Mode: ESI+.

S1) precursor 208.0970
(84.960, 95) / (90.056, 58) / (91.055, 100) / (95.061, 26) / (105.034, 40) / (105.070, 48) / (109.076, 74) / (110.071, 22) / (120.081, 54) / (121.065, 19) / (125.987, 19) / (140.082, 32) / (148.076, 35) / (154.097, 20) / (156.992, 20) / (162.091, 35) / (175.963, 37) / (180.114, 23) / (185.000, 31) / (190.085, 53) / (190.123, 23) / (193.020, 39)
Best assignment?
Ion C11H14NO3+, likely [M+H]+ of C11H13NO3; structure open. Retention time: 4.2 min.

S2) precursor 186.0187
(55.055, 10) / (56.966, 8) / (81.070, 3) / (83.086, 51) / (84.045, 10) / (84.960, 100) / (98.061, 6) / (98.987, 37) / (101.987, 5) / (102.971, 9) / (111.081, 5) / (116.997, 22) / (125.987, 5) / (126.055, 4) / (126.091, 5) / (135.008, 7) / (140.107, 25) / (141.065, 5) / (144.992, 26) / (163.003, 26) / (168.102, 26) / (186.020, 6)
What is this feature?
No annotation. Retention time: 4.2 min.

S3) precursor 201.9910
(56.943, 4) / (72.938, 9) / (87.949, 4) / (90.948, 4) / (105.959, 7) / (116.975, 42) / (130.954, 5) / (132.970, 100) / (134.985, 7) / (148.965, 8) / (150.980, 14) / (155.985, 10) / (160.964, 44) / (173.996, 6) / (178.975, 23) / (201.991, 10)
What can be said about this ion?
Likely inorganic or metal-containing ion. (p = 0.80). Retention time: 4.2 min.

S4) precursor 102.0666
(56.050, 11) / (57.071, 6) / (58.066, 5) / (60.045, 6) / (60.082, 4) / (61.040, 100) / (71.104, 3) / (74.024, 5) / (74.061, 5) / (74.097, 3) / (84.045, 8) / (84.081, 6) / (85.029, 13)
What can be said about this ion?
Best ion formula, uncertain: C3H8N3O+. (p = 0.84). Retention time: 4.3 min.
Peak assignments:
  60.045 C2H6NO+

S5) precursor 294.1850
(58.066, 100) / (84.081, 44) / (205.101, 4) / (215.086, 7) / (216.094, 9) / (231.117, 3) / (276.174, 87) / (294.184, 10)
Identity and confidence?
Tentatively E-10-Hydroxyamitriptyline, CN(C)CCC=C1c2ccccc2CC(O)c2ccccc21 (C20H23NO, [M+H]+). (p = 0.69). Retention time: 4.3 min.
Peak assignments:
  294.184 C20H24NO+ (precursor)
  276.174 C20H22N+
  84.081 C5H10N+
  58.066 C3H8N+
Structure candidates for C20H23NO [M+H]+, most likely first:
  E-10-Hydroxyamitriptyline, CN(C)CCC=C1c2ccccc2CC(O)c2ccccc21, p=0.69
  CN(C)CCCC1(O)c2ccccc2C=Cc2ccccc21, p=0.07
  something else, p=0.24

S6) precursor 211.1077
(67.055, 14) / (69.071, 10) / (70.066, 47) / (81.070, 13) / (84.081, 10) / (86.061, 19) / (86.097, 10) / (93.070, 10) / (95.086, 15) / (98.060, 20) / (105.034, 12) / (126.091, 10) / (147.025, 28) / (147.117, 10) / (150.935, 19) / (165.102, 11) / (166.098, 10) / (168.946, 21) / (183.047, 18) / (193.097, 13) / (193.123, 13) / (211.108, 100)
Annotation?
Best ion formula, uncertain: C10H15N2O3+. (p = 0.84). Retention time: 4.3 min.
Peak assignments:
  211.108 C10H15N2O3+ (precursor)
  193.097 C10H13N2O2+
  165.102 C9H13N2O+
  126.091 C7H12NO+
  105.034 C7H5O+
  98.060 C5H8NO+
  95.086 C7H11+
  93.070 C7H9+
  86.097 C5H12N+
  86.061 C4H8NO+
  84.081 C5H10N+
  81.070 C6H9+
  70.066 C4H8N+
  69.071 C5H9+
  67.055 C5H7+
Structure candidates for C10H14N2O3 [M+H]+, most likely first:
  Cyclic-Pro-hyp, O=C1C2CC(O)CN2C(=O)C2CCCN12, p=0.15
  Pelopurin A, O=C1C2CCCN2C(=O)C2(O)CCCN12, p=0.03
  something else, p=0.82

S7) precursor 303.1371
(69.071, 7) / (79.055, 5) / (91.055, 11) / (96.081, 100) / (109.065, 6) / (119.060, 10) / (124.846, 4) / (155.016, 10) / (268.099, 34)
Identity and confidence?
Best ion formula, uncertain: C13H23N2O4S+. (p = 0.73). Retention time: 4.4 min.
Peak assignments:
  155.016 C7H7O2S+
  119.060 C7H7N2+
  109.065 C7H9O+
  96.081 C6H10N+
  91.055 C7H7+
  79.055 C6H7+
  69.071 C5H9+

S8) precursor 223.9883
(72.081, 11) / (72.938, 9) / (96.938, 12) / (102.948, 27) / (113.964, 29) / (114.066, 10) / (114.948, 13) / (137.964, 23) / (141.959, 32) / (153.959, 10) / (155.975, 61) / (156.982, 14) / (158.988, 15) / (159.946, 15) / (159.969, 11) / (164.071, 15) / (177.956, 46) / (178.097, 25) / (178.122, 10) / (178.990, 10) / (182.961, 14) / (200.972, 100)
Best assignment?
Likely inorganic or metal-containing ion. (p = 0.80). Retention time: 4.5 min.

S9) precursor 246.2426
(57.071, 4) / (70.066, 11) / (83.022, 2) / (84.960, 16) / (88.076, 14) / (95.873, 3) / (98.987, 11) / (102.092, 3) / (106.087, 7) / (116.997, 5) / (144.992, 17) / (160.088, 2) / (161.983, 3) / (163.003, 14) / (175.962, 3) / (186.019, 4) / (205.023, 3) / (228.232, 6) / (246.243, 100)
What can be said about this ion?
The ion is C14H32NO2+. Retention time: 4.5 min.

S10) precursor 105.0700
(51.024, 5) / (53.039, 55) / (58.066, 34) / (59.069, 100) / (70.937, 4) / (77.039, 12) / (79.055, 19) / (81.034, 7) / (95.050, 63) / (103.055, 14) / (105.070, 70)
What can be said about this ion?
The ion is C8H9+. Possibly formed in the source. Retention time: 4.6 min.

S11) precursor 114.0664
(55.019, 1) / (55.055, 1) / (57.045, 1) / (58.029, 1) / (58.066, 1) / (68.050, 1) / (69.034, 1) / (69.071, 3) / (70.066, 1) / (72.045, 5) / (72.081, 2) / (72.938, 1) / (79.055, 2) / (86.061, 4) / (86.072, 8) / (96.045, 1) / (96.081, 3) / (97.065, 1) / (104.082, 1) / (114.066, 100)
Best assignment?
The ion is C4H8N3O+. Retention time: 4.6 min.

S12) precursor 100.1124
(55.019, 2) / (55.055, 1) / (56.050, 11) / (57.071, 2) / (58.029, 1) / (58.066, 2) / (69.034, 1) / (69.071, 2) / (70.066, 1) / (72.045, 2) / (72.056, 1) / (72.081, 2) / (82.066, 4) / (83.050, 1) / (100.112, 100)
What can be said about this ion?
Best ion formula, uncertain: C6H14N+. (p = 0.74). Retention time: 4.6 min.
Peak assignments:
  100.112 C6H14N+ (precursor)
  72.081 C4H10N+
  70.066 C4H8N+
  69.071 C5H9+
  58.066 C3H8N+
  57.071 C4H9+
  56.050 C3H6N+
  55.055 C4H7+

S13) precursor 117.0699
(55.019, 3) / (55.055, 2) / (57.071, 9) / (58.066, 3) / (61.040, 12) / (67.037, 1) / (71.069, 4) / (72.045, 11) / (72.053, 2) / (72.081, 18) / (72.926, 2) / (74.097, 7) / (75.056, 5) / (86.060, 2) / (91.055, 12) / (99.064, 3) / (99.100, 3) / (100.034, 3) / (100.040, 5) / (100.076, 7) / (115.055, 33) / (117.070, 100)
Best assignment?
The ion is C9H9+. Retention time: 4.6 min.

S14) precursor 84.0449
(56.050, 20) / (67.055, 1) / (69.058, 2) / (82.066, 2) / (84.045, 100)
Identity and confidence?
Ion C4H6NO+, likely [M+H]+ of C4H5NO; structure open. (p = 0.80). Retention time: 4.6 min.
Peak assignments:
  84.045 C4H6NO+ (precursor)
  56.050 C3H6N+

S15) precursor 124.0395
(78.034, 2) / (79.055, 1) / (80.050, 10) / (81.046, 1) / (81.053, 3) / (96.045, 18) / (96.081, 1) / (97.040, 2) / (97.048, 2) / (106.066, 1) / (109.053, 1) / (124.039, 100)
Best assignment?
Likely nicotinic acid, O=C(O)c1cccnc1 (C6H5NO2, [M+H]+). Class: Pyridines and derivatives. (p = 0.87). Retention time: 4.6 min.
Peak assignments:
  124.039 C6H6NO2+ (precursor)
  96.045 C5H6NO+
  80.050 C5H6N+
  78.034 C5H4N+
Structure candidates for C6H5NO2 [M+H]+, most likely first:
  nicotinic acid, O=C(O)c1cccnc1, p=0.87
  something else, p=0.13

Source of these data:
Mass spectrometer: Q Exactive Plus
Sample metadata: method: positive mode, Q Exactive Plus; material: carnitine standard; run type: standard
Data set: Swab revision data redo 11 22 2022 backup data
Tags: mass spectrometry, Carnitine, Cyclobenzaprine, Hydroxybupropion, Phenylacetyl L-glutamine
Accession: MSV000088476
